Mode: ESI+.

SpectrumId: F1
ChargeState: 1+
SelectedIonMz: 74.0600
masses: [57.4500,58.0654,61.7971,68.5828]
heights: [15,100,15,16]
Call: The ion is C3H8NO+. A better scan would help confirm this. The spectrum may be mixed. Elutes at 985 s. CE 40.

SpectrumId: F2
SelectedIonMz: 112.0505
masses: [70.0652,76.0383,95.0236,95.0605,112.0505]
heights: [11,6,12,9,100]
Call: Likely formula C4H5N3O ([M+H]+, ion C4H6N3O+). The spectrum may be mixed. Elutes at 967 s. CE 40.

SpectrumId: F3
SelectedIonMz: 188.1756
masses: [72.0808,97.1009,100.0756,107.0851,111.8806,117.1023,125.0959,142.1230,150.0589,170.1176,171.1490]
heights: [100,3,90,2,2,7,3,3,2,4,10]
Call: Likely N1-Acetylspermidine, CC(=O)NCCCNCCCCN or a close isomer (C9H21N3O, [M+H]+). (p = 0.71). Elutes at 969 s. CE 40.
Assigned peaks: 72.0808 = C4H10N+; 100.0756 = C5H10NO+ (loss of C4H12N2); 117.1023 = C5H13N2O+ (loss of C4H9N); 171.1490 = C9H19N2O+ (loss of NH3)
Ranked candidates for C9H21N3O [M+H]+: N1-Acetylspermidine, CC(=O)NCCCNCCCCN (0.35); none of these (0.65)

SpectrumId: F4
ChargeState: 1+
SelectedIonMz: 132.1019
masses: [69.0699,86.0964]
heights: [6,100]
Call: Tentatively Isoleucine, CCC(C)C(N)C(=O)O or a related isomer (C6H13NO2, [M+H]+). Class: Carboxylic acids and derivatives. (p = 0.53). Elutes at 1003 s. CE 40.
Assigned peaks: 69.0699 = C5H9+ (loss of CH5NO2); 86.0964 = C5H12N+ (loss of CH2O2)
Ranked candidates for C6H13NO2 [M+H]+: Isoleucine, CCC(C)C(N)C(=O)O (0.53); Leucine, CC(C)CC(N)C(=O)O (0.09); Norleucine, CCCCC(N)C(=O)O (0.03); none of these (0.35)

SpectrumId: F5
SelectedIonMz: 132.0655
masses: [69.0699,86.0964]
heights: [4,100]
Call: Tentative composition C5H10NO3+. The call may need more than this one scan. Much of the strong signal is not assigned to this ion. The spectrum may be mixed. Elutes at 987 s. CE 40.

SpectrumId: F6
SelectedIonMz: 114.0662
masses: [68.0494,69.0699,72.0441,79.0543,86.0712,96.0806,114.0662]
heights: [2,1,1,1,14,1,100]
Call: Tentatively Creatinine, CN1CC(=O)NC1=N or a related isomer (C4H7N3O, [M+H]+). (p = 0.53). Elutes at 989 s. CE 40.
Assigned peaks: 72.0441 = C3H6NO+ (loss of CH2N2); 86.0712 = C3H8N3+ (loss of CO); 114.0662 = C4H8N3O+ (precursor)
Ranked candidates: Creatinine, CN1CC(=O)NC1=N as [M+H]+ (0.37); Creatine, CN(CC(=O)O)C(=N)N as [M+H-H2O]+ (0.07); none of these (0.56)

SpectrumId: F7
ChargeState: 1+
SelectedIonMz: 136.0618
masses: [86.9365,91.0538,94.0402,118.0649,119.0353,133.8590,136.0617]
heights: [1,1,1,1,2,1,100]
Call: The ion is C5H6N5+. Possibly formed in the source. Elutes at 995 s. CE 40.

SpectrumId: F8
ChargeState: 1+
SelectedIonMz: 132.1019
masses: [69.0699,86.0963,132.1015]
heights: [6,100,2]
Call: Tentatively Isoleucine, CCC(C)C(N)C(=O)O or a related isomer (C6H13NO2, [M+H]+). Class: Carboxylic acids and derivatives. (p = 0.53). Elutes at 979 s. CE 40.
Assigned peaks: 69.0699 = C5H9+ (loss of CH5NO2); 86.0963 = C5H12N+ (loss of CH2O2); 132.1015 = C6H14NO2+ (precursor)
Ranked candidates for C6H13NO2 [M+H]+: Isoleucine, CCC(C)C(N)C(=O)O (0.53); Leucine, CC(C)CC(N)C(=O)O (0.09); Norleucine, CCCCC(N)C(=O)O (0.03); none of these (0.35)

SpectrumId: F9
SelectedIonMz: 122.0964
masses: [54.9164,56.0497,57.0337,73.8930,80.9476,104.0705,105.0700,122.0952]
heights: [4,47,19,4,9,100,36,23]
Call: The ion is C8H12N+. The spectrum may be mixed. Elutes at 961 s. CE 40.

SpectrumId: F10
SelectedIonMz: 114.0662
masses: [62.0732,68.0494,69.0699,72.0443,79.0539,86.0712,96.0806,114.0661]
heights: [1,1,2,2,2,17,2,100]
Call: Tentatively Creatinine, CN1CC(=O)NC1=N or a related isomer (C4H7N3O, [M+H]+). Class: Carboxylic acids and derivatives. (p = 0.53). Elutes at 965 s. CE 40.
Assigned peaks: 72.0443 = C3H6NO+ (loss of CH2N2); 86.0712 = C3H8N3+ (loss of CO); 114.0661 = C4H8N3O+ (precursor)
Ranked candidates: Creatinine, CN1CC(=O)NC1=N as [M+H]+ (0.37); Creatine, CN(CC(=O)O)C(=N)N as [M+H-H2O]+ (0.07); none of these (0.56)

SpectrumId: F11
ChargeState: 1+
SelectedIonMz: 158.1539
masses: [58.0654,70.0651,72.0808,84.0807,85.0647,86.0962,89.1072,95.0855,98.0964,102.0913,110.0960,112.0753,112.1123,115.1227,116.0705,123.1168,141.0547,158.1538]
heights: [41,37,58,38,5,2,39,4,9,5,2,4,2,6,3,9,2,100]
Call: Likely formula C9H19NO ([M+H]+, ion C9H20NO+). (p = 0.74) The spectrum may be mixed. Elutes at 994 s. CE 40.
Assigned peaks: 58.0654 = C3H8N+; 70.0651 = C4H8N+ (loss of C5H12O); 72.0808 = C4H10N+ (loss of C5H10O); 84.0807 = C5H10N+ (loss of C4H10O); 85.0647 = C5H9O+ (loss of C4H11N); 95.0855 = C7H11+ (loss of C2H9NO); 98.0964 = C6H12N+ (loss of C3H8O); 102.0913 = C5H12NO+ (loss of C4H8); 110.0960 = C7H12N+ (loss of C2H8O); 123.1168 = C9H15+ (loss of H2O + NH3); 158.1538 = C9H20NO+ (precursor)
Ranked candidates for C9H19NO [M+H]+: 2,2,6,6-Tetramethyl-4-piperidinol, CC1(C)CC(O)CC(C)(C)N1 (0.44); none of these (0.56)

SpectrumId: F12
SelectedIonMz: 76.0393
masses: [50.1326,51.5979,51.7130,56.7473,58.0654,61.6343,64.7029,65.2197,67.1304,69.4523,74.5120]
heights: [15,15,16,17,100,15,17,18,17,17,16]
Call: The ion is C2H6NO2+. A better scan would help confirm this. Much of the strong signal is not assigned to this ion. Elutes at 1009 s. CE 40.

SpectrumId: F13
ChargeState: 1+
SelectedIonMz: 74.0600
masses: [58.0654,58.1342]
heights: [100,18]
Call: The ion is C3H8NO+. A better scan would help confirm this. Elutes at 961 s. CE 40.

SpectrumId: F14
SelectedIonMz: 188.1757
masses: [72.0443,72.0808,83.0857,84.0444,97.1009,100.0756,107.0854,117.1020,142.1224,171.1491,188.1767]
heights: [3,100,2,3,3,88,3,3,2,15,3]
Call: Likely N8-Acetylspermidine, CC(=O)NCCCCNCCCN or a close isomer (C9H21N3O, [M+H]+). Class: Carboximidic acids and derivatives. (p = 0.71). Elutes at 1005 s. CE 40.
Assigned peaks: 72.0808 = C4H10N+; 100.0756 = C5H10NO+ (loss of C4H12N2); 171.1491 = C9H19N2O+ (loss of NH3); 188.1767 = C9H22N3O+ (precursor)
Ranked candidates for C9H21N3O [M+H]+: N1-Acetylspermidine, CC(=O)NCCCNCCCCN (0.30); N8-Acetylspermidine, CC(=O)NCCCCNCCCN (0.06); none of these (0.64)

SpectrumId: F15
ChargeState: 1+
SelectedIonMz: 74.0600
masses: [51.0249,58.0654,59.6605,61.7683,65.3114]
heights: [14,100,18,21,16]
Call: The ion is C3H8NO+. A better scan would help confirm this. Elutes at 973 s. CE 40.

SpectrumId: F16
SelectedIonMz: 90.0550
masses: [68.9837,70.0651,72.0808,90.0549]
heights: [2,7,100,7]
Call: Tentative composition C3H8NO2+. Much of the strong signal is not assigned to this ion. Elutes at 1003 s. CE 40.

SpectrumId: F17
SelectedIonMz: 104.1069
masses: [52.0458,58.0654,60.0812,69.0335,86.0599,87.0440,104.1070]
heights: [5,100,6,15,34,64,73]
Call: Likely Choline, C[N+](C)(C)CCO or a close isomer (C5H14NO, [M]+). The spectrum may be mixed. Elutes at 1011 s. CE 40.

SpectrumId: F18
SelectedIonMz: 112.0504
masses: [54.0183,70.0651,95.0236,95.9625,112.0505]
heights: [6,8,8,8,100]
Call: Tentative composition C4H6N3O+. The spectrum may be mixed. Elutes at 991 s. CE 40.

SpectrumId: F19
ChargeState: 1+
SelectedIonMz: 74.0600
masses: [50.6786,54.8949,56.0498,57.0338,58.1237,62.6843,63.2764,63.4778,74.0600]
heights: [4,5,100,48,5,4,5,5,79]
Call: The ion is C3H8NO+. (p = 1.00). Elutes at 1004 s. CE 40.
Assigned peaks: 56.0498 = C3H6N+ (loss of H2O); 57.0338 = C3H5O+ (loss of NH3); 74.0600 = C3H8NO+ (precursor)
Ranked candidates for C3H7NO [M+H]+: N-Methylacetamide, CNC(C)=O (0.13); 2-aminoprop-2-en-1-ol, C=C(N)CO (0.13); Propanamide, CCC(N)=O (0.13); Aminoacetone, CC(=O)CN (0.09); 3-aminoprop-2-en-1-ol, NC=CCO (0.07); none of these (0.45)

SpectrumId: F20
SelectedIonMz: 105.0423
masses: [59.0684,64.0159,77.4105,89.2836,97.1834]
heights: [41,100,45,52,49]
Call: Tentative composition C4H6N2Na+. Much of the strong signal is not assigned to this ion. Elutes at 975 s. CE 40.

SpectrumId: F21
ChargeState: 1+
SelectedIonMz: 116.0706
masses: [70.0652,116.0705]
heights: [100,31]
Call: Likely Proline, O=C(O)C1CCCN1 or a close isomer (C5H9NO2, [M+H]+). (p = 0.84). Elutes at 993 s. CE 40.
Assigned peaks: 70.0652 = C4H8N+ (loss of CH2O2); 116.0705 = C5H10NO2+ (precursor)
Ranked candidates for C5H9NO2 [M+H]+: Proline, O=C(O)C1CCCN1 (0.49); none of these (0.51)

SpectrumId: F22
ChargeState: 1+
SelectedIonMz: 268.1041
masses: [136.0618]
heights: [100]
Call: The ion is C10H14N5O4+. A better scan would help confirm this. (p = 0.93). Elutes at 983 s. CE 40.
Assigned peaks: 136.0618 = C5H6N5+
Ranked candidates for C10H13N5O4 [M+H]+: 2-(hydroxymethyl)-5-(2-imino-1H-purin-9-yl)oxolane-3,4-diol, N=c1nc2c(c[nH]1)ncn2C1OC(CO)C(O)C1O (0.21); Adenosine, Nc1ncnc2c1ncn2C1OC(CO)C(O)C1O (0.06); Nc1nncc2c1ncn2C1OC(CO)C(O)C1O (0.04); none of these (0.69)

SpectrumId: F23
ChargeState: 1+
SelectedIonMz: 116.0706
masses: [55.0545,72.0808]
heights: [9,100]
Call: The ion is C5H10NO2+. (p = 1.00). Elutes at 965 s. CE 40.
Assigned peaks: 55.0545 = C4H7+ (loss of CH3NO2); 72.0808 = C4H10N+ (loss of CO2)

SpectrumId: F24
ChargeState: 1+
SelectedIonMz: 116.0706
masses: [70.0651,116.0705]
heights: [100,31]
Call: Likely Proline, O=C(O)C1CCCN1 or a close isomer (C5H9NO2, [M+H]+). Class: Carboxylic acids and derivatives. (p = 0.84). Elutes at 969 s. CE 40.
Assigned peaks: 70.0651 = C4H8N+ (loss of CH2O2); 116.0705 = C5H10NO2+ (precursor)
Ranked candidates for C5H9NO2 [M+H]+: Proline, O=C(O)C1CCCN1 (0.49); none of these (0.51)

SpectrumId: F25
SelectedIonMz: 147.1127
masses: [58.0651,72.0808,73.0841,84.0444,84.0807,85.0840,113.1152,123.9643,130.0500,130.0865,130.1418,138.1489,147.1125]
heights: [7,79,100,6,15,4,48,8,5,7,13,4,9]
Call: The ion is C6H15N2O2+. Much of the strong signal is not assigned to this ion. The spectrum may be mixed. Elutes at 1007 s. CE 40.

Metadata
Organism or sample type: Homo sapiens
MS platform: Thermo Q Exactive Plus Orbitrap
Preparation in this study: CD163 magnetic bead isolation of myeloid cells, dried, reconstituted in 50% acetonitrile; HILIC XBridge Amide column, Q Exactive Plus, positive/negative polarity switching, m/z 70-850.
Run details: clinical group: glioblastoma; material: peripheral blood myeloid cells; treatment: PBMC; chromatography: HILIC; Water''s Xbridge amide (100 x 3mm, 3.5 um)
Dataset: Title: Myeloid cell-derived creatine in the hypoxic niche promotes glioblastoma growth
